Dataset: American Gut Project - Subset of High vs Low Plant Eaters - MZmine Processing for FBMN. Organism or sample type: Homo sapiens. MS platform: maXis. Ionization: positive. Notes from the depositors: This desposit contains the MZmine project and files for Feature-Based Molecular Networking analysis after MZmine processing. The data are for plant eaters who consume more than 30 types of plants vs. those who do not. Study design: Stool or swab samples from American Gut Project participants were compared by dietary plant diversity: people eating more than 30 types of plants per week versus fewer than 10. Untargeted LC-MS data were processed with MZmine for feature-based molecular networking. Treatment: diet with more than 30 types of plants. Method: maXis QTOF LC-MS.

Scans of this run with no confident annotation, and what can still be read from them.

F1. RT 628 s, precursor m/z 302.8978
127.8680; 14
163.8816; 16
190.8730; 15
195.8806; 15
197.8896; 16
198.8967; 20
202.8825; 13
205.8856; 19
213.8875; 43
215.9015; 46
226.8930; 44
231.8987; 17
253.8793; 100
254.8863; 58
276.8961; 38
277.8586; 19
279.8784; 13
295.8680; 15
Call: Likely inorganic or metal-containing ion.

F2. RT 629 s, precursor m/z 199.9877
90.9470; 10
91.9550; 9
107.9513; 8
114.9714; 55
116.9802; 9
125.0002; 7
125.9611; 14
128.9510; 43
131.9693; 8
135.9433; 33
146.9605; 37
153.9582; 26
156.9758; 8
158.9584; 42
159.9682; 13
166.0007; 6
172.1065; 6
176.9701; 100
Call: Likely inorganic or metal-containing ion.

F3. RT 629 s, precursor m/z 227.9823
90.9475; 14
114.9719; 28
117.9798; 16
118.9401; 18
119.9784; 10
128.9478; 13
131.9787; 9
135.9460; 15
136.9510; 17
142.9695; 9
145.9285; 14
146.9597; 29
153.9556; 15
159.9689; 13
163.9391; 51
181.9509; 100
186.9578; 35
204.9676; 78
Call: Likely inorganic or metal-containing ion.

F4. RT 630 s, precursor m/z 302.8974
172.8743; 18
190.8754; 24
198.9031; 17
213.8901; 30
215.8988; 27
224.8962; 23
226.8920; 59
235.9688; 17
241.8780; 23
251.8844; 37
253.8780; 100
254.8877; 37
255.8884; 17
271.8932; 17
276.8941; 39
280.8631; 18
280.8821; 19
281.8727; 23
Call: Likely inorganic or metal-containing ion.

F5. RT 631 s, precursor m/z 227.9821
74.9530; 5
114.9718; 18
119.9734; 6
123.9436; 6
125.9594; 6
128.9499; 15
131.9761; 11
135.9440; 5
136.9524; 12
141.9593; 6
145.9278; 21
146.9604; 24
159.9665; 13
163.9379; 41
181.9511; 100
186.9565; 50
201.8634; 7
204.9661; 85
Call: Likely inorganic or metal-containing ion.

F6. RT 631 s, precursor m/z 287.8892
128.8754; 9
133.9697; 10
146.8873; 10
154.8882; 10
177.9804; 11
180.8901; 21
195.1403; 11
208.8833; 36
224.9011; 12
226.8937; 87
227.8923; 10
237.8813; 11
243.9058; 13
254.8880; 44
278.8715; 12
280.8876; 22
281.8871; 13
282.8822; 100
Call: Likely inorganic or metal-containing ion.

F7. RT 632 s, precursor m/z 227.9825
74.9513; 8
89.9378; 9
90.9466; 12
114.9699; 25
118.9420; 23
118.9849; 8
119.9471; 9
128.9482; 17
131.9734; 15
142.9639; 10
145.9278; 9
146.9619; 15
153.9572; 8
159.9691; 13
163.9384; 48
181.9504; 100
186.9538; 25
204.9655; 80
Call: Likely inorganic or metal-containing ion.

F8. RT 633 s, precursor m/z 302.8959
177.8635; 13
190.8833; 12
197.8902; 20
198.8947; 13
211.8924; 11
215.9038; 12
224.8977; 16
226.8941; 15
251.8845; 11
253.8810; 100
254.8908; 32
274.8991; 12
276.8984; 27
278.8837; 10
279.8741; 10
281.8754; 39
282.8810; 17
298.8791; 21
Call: Likely inorganic or metal-containing ion.

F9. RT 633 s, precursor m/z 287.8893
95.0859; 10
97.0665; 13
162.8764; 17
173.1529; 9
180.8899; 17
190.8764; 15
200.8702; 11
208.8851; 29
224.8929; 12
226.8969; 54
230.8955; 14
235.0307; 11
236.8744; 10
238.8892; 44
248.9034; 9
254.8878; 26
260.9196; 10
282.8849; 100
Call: Likely inorganic or metal-containing ion.

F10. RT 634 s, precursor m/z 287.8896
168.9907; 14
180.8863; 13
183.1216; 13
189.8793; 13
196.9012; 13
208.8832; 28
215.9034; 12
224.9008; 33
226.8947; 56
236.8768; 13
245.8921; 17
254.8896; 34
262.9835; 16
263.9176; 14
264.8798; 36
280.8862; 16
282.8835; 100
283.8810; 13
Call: Likely inorganic or metal-containing ion. A better scan would help confirm this.

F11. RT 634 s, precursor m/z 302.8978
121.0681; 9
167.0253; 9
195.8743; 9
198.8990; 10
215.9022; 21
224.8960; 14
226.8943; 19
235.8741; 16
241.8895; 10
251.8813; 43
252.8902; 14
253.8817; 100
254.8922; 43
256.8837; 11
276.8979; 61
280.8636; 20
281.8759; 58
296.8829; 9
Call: Likely inorganic or metal-containing ion.

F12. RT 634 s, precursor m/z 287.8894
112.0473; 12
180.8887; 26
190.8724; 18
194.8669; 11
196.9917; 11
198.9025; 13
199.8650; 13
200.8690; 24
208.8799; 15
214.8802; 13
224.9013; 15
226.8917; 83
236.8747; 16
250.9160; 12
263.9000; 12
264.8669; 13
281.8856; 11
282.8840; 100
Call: Likely inorganic or metal-containing ion.

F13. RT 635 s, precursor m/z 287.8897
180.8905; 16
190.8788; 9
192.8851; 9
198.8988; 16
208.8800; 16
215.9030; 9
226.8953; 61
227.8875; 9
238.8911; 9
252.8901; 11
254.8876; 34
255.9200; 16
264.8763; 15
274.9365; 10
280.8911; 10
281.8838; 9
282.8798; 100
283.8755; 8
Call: Likely inorganic or metal-containing ion.

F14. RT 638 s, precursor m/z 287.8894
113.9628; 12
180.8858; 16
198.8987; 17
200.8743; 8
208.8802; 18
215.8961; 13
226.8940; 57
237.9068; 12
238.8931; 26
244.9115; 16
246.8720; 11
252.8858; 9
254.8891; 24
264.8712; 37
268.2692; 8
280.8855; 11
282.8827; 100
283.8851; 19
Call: Likely inorganic or metal-containing ion.

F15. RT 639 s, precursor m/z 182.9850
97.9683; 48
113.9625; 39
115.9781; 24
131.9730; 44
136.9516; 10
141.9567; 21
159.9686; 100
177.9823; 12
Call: Likely inorganic or metal-containing ion.
